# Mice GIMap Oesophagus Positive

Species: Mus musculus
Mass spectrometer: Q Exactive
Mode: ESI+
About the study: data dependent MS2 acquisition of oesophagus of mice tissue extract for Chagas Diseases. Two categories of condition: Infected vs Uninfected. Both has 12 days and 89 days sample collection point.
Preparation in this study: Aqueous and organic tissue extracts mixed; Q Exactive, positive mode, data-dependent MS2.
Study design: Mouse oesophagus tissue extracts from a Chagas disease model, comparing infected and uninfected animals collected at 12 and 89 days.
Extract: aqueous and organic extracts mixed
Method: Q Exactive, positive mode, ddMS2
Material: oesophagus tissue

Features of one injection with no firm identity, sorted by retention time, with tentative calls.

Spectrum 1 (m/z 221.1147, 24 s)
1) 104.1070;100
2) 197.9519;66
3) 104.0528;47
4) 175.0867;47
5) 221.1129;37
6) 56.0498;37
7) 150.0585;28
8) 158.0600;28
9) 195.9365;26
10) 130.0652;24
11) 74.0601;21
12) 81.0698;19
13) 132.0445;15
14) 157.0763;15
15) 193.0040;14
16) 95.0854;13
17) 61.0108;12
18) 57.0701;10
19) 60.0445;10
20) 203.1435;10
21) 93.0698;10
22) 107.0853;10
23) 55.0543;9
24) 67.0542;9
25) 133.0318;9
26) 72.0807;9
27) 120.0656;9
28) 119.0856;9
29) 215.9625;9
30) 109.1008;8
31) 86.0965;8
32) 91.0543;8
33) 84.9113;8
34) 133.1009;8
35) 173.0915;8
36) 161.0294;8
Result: Best ion formula, uncertain: C11H18NaO3+. This ion alone may not settle the call. Much of the strong signal is not assigned to this ion.

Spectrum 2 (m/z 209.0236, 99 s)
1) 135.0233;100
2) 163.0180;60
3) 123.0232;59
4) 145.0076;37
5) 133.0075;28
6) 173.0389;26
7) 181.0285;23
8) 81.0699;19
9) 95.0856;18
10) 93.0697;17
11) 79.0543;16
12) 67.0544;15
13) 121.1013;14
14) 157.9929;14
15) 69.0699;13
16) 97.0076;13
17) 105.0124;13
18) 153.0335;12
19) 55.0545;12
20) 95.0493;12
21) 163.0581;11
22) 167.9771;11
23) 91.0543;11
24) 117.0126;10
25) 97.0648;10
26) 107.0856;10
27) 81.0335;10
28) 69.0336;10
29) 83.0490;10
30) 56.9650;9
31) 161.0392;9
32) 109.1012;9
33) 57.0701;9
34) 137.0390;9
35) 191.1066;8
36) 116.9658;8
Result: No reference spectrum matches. Formula: undetermined. Neutral losses: CH2O2 to 163.0180, CH2O2 + H2O to 145.0076, C2H2O3 to 135.0233, C3H2O3 to 123.0232. By mass alone: 69.0336 C4H5O+, 57.0701 C4H9+, 55.0545 C4H7+.

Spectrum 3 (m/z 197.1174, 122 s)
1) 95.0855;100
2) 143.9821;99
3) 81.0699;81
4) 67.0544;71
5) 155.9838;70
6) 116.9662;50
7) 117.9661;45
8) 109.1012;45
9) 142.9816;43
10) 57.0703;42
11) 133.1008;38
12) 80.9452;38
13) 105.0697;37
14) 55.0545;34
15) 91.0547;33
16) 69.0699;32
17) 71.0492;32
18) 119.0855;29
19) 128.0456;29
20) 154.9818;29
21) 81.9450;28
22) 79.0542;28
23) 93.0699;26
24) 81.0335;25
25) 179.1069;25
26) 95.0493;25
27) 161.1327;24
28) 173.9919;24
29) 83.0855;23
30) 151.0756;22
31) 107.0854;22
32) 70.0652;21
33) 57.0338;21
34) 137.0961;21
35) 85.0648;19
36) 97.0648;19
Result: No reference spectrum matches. Formula: undetermined. Neutral losses: H2O to 179.1069, C2H6O to 151.0756, C2H4O2 to 137.0961, CH2O2 + H2O to 133.1008. By mass alone: 151.0756 C9H11O2+, 137.0961 C9H13O+, 133.1008 C10H13+, 119.0855 C9H11+, 109.1012 C8H13+, 107.0854 C8H11+, 105.0697 C8H9+, 97.0648 C6H9O+, 95.0855 C7H11+, 95.0493 C6H7O+, 93.0699 C7H9+, 91.0547 C7H7+, 85.0648 C5H9O+, 83.0855 C6H11+, 81.0699 C6H9+, 81.0335 C5H5O+, 79.0542 C6H7+, 71.0492 C4H7O+, 69.0699 C5H9+, 67.0544 C5H7+, 57.0703 C4H9+, 57.0338 C3H5O+, 55.0545 C4H7+.

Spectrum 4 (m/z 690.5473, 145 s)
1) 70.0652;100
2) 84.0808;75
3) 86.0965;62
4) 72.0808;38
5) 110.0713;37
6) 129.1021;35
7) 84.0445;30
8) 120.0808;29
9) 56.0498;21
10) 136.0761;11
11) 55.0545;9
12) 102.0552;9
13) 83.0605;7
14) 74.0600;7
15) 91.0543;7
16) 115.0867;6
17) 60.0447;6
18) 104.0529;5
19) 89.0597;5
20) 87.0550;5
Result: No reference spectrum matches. Formula: undetermined. By mass alone: 136.0761 C8H10NO+, 129.1021 C6H13N2O+, 120.0808 C8H10N+, 115.0867 C5H11N2O+, 110.0713 C5H8N3+, 102.0552 C4H8NO2+, 91.0543 C7H7+, 86.0965 C5H12N+, 84.0808 C5H10N+, 84.0445 C4H6NO+, 83.0605 C4H7N2+, 74.0600 C3H8NO+, 72.0808 C4H10N+, 70.0652 C4H8N+, 60.0447 C2H6NO+, 56.0498 C3H6N+, 55.0545 C4H7+.

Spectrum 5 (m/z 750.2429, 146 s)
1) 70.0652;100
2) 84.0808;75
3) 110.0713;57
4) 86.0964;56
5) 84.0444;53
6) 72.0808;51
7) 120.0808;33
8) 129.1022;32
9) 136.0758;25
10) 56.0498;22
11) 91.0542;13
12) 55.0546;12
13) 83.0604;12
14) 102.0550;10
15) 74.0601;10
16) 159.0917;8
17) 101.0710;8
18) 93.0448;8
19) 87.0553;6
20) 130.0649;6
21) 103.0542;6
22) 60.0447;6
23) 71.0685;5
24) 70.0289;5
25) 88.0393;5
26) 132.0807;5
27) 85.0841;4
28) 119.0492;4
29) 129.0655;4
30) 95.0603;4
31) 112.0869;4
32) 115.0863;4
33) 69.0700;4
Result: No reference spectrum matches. Formula: undetermined. By mass alone: 159.0917 C10H11N2+, 136.0758 C8H10NO+, 130.0649 C9H8N+, 129.1022 C6H13N2O+, 120.0808 C8H10N+, 110.0713 C5H8N3+, 103.0542 C8H7+, 102.0550 C4H8NO2+, 101.0710 C4H9N2O+, 93.0448 C5H5N2+, 91.0542 C7H7+, 88.0393 C3H6NO2+, 87.0553 C3H7N2O+, 86.0964 C5H12N+, 84.0808 C5H10N+, 84.0444 C4H6NO+, 83.0604 C4H7N2+, 74.0601 C3H8NO+, 72.0808 C4H10N+, 70.0652 C4H8N+, 70.0289 C3H4NO+, 60.0447 C2H6NO+, 56.0498 C3H6N+, 55.0546 C4H7+.

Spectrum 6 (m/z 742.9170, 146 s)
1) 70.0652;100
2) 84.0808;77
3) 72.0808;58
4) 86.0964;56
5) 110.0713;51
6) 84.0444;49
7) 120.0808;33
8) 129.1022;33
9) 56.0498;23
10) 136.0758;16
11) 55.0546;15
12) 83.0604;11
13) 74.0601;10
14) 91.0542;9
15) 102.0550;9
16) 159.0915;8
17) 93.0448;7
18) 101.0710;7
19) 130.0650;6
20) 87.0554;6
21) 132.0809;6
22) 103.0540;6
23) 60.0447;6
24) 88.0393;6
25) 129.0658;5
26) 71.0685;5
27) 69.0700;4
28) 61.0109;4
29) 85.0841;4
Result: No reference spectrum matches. Formula: undetermined. By mass alone: 159.0915 C10H11N2+, 136.0758 C8H10NO+, 132.0809 C9H10N+, 130.0650 C9H8N+, 129.1022 C6H13N2O+, 129.0658 C5H9N2O2+, 120.0808 C8H10N+, 110.0713 C5H8N3+, 103.0540 C8H7+, 102.0550 C4H8NO2+, 101.0710 C4H9N2O+, 93.0448 C5H5N2+, 91.0542 C7H7+, 88.0393 C3H6NO2+, 87.0554 C3H7N2O+, 86.0964 C5H12N+, 84.0808 C5H10N+, 84.0444 C4H6NO+, 83.0604 C4H7N2+, 74.0601 C3H8NO+, 72.0808 C4H10N+, 70.0652 C4H8N+, 60.0447 C2H6NO+, 56.0498 C3H6N+, 55.0546 C4H7+.

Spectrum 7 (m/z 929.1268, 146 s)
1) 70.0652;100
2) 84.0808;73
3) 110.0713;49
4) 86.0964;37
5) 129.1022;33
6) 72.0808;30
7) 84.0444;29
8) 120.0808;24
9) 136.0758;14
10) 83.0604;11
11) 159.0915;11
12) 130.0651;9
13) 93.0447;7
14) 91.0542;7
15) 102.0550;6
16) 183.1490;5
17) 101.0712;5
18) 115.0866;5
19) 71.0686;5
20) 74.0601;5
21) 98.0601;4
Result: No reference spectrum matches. Formula: undetermined. By mass alone: 159.0915 C10H11N2+, 136.0758 C8H10NO+, 130.0651 C9H8N+, 129.1022 C6H13N2O+, 120.0808 C8H10N+, 110.0713 C5H8N3+, 102.0550 C4H8NO2+, 93.0447 C5H5N2+, 91.0542 C7H7+, 86.0964 C5H12N+, 84.0808 C5H10N+, 84.0444 C4H6NO+, 83.0604 C4H7N2+, 72.0808 C4H10N+, 70.0652 C4H8N+.

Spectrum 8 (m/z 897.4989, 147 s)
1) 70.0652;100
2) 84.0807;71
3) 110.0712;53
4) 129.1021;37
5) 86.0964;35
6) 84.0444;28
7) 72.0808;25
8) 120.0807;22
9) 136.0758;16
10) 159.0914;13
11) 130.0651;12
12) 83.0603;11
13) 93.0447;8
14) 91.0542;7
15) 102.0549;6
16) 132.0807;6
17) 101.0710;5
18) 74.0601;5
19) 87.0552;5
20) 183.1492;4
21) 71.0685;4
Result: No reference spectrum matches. Formula: undetermined. By mass alone: 159.0914 C10H11N2+, 136.0758 C8H10NO+, 132.0807 C9H10N+, 130.0651 C9H8N+, 129.1021 C6H13N2O+, 120.0807 C8H10N+, 110.0712 C5H8N3+, 102.0549 C4H8NO2+, 93.0447 C5H5N2+, 91.0542 C7H7+, 86.0964 C5H12N+, 84.0807 C5H10N+, 84.0444 C4H6NO+, 83.0603 C4H7N2+, 72.0808 C4H10N+, 70.0652 C4H8N+.

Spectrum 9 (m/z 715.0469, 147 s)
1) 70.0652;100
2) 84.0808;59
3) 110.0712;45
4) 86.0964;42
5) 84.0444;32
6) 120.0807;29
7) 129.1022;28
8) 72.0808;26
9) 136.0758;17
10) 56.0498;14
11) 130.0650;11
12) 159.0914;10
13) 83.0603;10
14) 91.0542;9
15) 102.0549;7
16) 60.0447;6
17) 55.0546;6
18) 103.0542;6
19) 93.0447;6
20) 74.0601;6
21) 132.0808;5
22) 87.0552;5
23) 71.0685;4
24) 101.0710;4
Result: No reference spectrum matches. Formula: undetermined. By mass alone: 159.0914 C10H11N2+, 136.0758 C8H10NO+, 130.0650 C9H8N+, 129.1022 C6H13N2O+, 120.0807 C8H10N+, 110.0712 C5H8N3+, 103.0542 C8H7+, 102.0549 C4H8NO2+, 93.0447 C5H5N2+, 91.0542 C7H7+, 86.0964 C5H12N+, 84.0808 C5H10N+, 84.0444 C4H6NO+, 83.0603 C4H7N2+, 74.0601 C3H8NO+, 72.0808 C4H10N+, 70.0652 C4H8N+, 60.0447 C2H6NO+, 56.0498 C3H6N+, 55.0546 C4H7+.

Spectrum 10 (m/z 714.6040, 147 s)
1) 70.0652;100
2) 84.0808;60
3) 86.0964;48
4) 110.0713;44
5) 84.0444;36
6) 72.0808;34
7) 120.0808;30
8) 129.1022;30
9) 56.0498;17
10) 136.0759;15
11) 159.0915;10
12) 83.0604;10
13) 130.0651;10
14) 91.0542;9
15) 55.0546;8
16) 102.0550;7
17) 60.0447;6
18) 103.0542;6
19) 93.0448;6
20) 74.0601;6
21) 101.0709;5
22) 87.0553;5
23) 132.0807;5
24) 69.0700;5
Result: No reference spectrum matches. Formula: undetermined. By mass alone: 159.0915 C10H11N2+, 136.0759 C8H10NO+, 130.0651 C9H8N+, 129.1022 C6H13N2O+, 120.0808 C8H10N+, 110.0713 C5H8N3+, 103.0542 C8H7+, 102.0550 C4H8NO2+, 101.0709 C4H9N2O+, 93.0448 C5H5N2+, 91.0542 C7H7+, 86.0964 C5H12N+, 84.0808 C5H10N+, 84.0444 C4H6NO+, 83.0604 C4H7N2+, 74.0601 C3H8NO+, 72.0808 C4H10N+, 70.0652 C4H8N+, 60.0447 C2H6NO+, 56.0498 C3H6N+, 55.0546 C4H7+.

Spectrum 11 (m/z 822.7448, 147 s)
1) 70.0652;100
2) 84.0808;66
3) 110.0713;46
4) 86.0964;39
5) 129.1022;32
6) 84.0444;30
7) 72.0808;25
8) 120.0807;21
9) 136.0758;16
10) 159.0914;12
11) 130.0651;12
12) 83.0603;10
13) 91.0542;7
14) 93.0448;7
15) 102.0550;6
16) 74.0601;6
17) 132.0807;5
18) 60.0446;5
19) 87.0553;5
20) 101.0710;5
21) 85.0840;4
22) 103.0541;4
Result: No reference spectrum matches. Formula: undetermined. By mass alone: 159.0914 C10H11N2+, 136.0758 C8H10NO+, 132.0807 C9H10N+, 130.0651 C9H8N+, 129.1022 C6H13N2O+, 120.0807 C8H10N+, 110.0713 C5H8N3+, 102.0550 C4H8NO2+, 93.0448 C5H5N2+, 91.0542 C7H7+, 86.0964 C5H12N+, 84.0808 C5H10N+, 84.0444 C4H6NO+, 83.0603 C4H7N2+, 74.0601 C3H8NO+, 72.0808 C4H10N+, 70.0652 C4H8N+.

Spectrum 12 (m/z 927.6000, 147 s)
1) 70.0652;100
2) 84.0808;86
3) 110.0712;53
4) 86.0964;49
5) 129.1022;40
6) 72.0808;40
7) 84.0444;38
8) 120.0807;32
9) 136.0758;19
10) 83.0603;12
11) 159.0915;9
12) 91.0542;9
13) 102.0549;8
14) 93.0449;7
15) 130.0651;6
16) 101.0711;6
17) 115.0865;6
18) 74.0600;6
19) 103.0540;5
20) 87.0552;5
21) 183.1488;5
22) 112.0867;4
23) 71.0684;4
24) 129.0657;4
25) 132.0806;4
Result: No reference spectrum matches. Formula: undetermined. By mass alone: 159.0915 C10H11N2+, 136.0758 C8H10NO+, 130.0651 C9H8N+, 129.1022 C6H13N2O+, 120.0807 C8H10N+, 115.0865 C5H11N2O+, 110.0712 C5H8N3+, 102.0549 C4H8NO2+, 101.0711 C4H9N2O+, 93.0449 C5H5N2+, 91.0542 C7H7+, 86.0964 C5H12N+, 84.0808 C5H10N+, 84.0444 C4H6NO+, 83.0603 C4H7N2+, 74.0600 C3H8NO+, 72.0808 C4H10N+, 70.0652 C4H8N+.

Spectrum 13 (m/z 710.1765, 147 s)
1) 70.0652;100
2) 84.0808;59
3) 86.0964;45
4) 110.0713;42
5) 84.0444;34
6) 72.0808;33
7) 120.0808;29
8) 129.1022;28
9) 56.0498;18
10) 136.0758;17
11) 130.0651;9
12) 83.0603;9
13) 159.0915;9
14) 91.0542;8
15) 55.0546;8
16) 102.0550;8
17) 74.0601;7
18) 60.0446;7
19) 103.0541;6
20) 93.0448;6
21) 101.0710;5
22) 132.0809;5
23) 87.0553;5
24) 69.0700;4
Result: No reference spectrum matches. Formula: undetermined. By mass alone: 159.0915 C10H11N2+, 136.0758 C8H10NO+, 132.0809 C9H10N+, 130.0651 C9H8N+, 129.1022 C6H13N2O+, 120.0808 C8H10N+, 110.0713 C5H8N3+, 103.0541 C8H7+, 102.0550 C4H8NO2+, 101.0710 C4H9N2O+, 93.0448 C5H5N2+, 91.0542 C7H7+, 86.0964 C5H12N+, 84.0808 C5H10N+, 84.0444 C4H6NO+, 83.0603 C4H7N2+, 74.0601 C3H8NO+, 72.0808 C4H10N+, 70.0652 C4H8N+, 60.0446 C2H6NO+, 56.0498 C3H6N+, 55.0546 C4H7+.

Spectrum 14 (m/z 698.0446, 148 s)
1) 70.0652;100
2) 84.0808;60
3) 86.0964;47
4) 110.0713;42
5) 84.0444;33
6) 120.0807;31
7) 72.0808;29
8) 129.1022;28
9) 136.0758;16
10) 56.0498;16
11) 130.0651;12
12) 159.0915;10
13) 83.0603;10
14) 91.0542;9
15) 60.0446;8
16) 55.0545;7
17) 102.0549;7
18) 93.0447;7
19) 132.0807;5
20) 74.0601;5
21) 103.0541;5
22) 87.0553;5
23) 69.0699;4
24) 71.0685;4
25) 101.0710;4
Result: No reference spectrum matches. Formula: undetermined. By mass alone: 159.0915 C10H11N2+, 136.0758 C8H10NO+, 132.0807 C9H10N+, 130.0651 C9H8N+, 129.1022 C6H13N2O+, 120.0807 C8H10N+, 110.0713 C5H8N3+, 103.0541 C8H7+, 102.0549 C4H8NO2+, 93.0447 C5H5N2+, 91.0542 C7H7+, 86.0964 C5H12N+, 84.0808 C5H10N+, 84.0444 C4H6NO+, 83.0603 C4H7N2+, 74.0601 C3H8NO+, 72.0808 C4H10N+, 70.0652 C4H8N+, 60.0446 C2H6NO+, 56.0498 C3H6N+, 55.0545 C4H7+.

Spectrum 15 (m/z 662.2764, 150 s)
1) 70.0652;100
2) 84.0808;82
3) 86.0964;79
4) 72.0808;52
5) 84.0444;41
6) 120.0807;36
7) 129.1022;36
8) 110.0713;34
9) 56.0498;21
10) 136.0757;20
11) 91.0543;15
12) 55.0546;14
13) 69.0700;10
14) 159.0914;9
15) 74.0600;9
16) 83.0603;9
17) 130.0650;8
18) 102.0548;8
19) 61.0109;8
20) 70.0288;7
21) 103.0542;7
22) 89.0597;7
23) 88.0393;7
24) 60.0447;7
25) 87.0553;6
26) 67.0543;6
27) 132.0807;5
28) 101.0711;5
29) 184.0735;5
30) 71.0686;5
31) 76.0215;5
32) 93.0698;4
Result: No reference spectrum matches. Candidate ion formulas, none certain: C28H44N3O15+ (97% of fragment height). By mass alone: 159.0914 C10H11N2+, 136.0757 C8H10NO+, 132.0807 C9H10N+, 130.0650 C9H8N+, 129.1022 C6H13N2O+, 120.0807 C8H10N+, 110.0713 C5H8N3+, 103.0542 C8H7+, 102.0548 C4H8NO2+, 91.0543 C7H7+, 89.0597 C4H9O2+, 88.0393 C3H6NO2+, 87.0553 C3H7N2O+, 86.0964 C5H12N+, 84.0808 C5H10N+, 84.0444 C4H6NO+, 83.0603 C4H7N2+, 74.0600 C3H8NO+, 72.0808 C4H10N+, 70.0652 C4H8N+, 70.0288 C3H4NO+, 69.0700 C5H9+, 67.0543 C5H7+, 60.0447 C2H6NO+, 56.0498 C3H6N+, 55.0546 C4H7+.
